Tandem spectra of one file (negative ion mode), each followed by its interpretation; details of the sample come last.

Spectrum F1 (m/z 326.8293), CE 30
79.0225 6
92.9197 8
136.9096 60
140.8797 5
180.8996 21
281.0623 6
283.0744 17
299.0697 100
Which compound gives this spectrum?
Reads as inorganic or metal-containing ion. A better scan would help confirm this. Estimated probability 0.78. Retention time: 2.6 min.

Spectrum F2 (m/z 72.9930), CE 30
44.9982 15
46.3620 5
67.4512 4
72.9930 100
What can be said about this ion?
Composition C2HO3-; not identified further. A better scan would help confirm this. Estimated probability 0.98. Retention time: 2.7 min.
Peak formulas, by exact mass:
- 44.9982 = CHO2- loss of CO
- 72.9930 = C2HO3- precursor
Possible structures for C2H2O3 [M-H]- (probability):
- glyoxylate, O=CC(=O)O (37%)
- not listed (63%)

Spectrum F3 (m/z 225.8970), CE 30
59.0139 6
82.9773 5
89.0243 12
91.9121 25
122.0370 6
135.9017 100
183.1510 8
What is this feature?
Reads as inorganic or metal-containing ion. Estimated probability 0.80. Retention time: 2.6 min.

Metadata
Organism or sample type: Mus musculus
Mass spectrometer: Thermo Orbitrap Exploris 120
This injection: extract: 80% methanol-water; time: 8 weeks; material: ileal contents; strain: C57BL/6J; treatment: saline control (gavage); dose: 0 mg/kg
Data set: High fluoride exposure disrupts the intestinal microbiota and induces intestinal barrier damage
